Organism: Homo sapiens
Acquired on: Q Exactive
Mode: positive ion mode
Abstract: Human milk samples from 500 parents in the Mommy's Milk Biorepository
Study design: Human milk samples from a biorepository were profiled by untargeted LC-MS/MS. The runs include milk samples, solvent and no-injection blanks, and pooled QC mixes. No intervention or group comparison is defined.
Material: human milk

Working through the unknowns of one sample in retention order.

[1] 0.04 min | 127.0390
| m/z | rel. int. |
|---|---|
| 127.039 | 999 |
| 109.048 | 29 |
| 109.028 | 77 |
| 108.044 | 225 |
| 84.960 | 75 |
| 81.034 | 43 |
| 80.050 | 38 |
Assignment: The ion is C6H7O3+.

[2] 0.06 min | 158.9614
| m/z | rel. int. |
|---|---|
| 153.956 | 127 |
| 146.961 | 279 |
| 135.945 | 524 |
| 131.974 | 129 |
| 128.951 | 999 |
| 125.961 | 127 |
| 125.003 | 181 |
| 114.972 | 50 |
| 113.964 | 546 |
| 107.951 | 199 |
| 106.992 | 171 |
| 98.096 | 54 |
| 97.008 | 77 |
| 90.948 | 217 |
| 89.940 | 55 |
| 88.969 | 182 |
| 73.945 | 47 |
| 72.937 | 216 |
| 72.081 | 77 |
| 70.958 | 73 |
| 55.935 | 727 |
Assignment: Likely inorganic or metal-containing ion.

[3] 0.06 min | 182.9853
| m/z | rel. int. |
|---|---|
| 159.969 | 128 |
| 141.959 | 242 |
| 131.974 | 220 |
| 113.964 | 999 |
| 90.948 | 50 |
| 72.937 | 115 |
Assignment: Likely inorganic or metal-containing ion.

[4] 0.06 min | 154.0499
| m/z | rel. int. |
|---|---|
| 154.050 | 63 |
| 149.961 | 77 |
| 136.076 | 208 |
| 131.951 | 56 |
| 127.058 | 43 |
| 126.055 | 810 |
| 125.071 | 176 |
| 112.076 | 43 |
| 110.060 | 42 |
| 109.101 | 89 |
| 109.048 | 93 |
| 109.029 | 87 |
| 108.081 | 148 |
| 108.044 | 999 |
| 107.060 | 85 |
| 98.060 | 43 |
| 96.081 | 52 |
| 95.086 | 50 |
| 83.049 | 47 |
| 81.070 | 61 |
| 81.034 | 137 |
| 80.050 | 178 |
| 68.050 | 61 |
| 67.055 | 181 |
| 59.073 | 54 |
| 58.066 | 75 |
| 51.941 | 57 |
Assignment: Ion C7H8NO3+, likely [M+H]+ of C7H7NO3; structure open.
Peaks:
  154.050 C7H8NO3+ (precursor)
  126.055 C6H8NO2+ (CO lost)
  110.060 C6H8NO+ (CO2 lost)
  109.029 C6H5O2+ (CH3NO lost)
  108.044 C6H6NO+ (CH2O2 lost)
  98.060 C5H8NO+ (C2O2 lost)
  83.049 C5H7O+ (C2HNO2 lost)
  81.034 C5H5O+ (C2H3NO2 lost)
  80.050 C5H6N+ (C2H2O3 lost)
  68.050 C4H6N+ (C3H2O3 lost)
  67.055 C5H7+ (C2HNO3 lost)

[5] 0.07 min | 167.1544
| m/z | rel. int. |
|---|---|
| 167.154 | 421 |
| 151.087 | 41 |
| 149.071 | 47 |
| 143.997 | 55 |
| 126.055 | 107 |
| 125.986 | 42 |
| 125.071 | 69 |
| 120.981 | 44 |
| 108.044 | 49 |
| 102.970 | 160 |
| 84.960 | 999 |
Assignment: Tentative composition C10H19N2+. This spectrum alone may not be enough to confirm it. Much of the strong signal is not assigned to this ion.

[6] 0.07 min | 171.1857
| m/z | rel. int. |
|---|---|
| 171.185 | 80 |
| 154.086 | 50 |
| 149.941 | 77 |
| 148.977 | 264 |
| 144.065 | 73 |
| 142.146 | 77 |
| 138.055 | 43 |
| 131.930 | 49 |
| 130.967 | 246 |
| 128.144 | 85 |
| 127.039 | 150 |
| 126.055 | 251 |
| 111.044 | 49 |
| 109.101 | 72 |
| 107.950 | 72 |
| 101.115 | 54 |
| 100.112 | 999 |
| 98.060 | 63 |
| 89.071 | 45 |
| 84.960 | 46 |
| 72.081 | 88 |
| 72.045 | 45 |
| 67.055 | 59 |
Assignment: Ion C10H23N2+, likely [M+H]+ of C10H22N2; structure open. A better scan would help confirm this.
Peaks:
  171.185 C10H23N2+ (precursor)
  128.144 C8H18N+ (C2H5N lost)
  100.112 C6H14N+ (C4H9N lost)
  72.081 C4H10N+ (C6H13N lost)
  67.055 C5H7+ (C5H16N2 lost)

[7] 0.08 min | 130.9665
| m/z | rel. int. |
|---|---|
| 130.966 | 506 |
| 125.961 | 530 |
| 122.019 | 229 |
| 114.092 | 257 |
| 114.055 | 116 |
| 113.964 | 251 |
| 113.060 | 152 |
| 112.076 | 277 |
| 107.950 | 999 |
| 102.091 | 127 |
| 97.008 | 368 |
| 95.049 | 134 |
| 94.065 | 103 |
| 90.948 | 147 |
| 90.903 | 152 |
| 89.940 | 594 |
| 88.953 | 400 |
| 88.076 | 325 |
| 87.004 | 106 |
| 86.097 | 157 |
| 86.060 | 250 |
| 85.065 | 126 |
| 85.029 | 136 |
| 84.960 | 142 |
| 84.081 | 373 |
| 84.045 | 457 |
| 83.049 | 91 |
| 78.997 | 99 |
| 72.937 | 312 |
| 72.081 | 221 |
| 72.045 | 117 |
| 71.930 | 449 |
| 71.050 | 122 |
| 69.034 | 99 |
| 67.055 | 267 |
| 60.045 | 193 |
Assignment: Probably not a sample metabolite as such: iron adduct ion, FeC2H5NO2+. A better scan would help confirm this.

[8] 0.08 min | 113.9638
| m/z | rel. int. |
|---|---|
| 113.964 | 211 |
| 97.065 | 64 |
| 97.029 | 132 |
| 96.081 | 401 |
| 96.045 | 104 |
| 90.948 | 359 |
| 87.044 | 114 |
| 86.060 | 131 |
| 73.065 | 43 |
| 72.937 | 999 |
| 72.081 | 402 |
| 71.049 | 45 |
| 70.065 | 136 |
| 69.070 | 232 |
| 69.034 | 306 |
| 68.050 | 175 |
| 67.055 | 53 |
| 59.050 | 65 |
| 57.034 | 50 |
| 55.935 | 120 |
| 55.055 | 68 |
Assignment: Probably not a sample metabolite as such: iron adduct ion, FeC2H4NO+. A better scan would help confirm this.
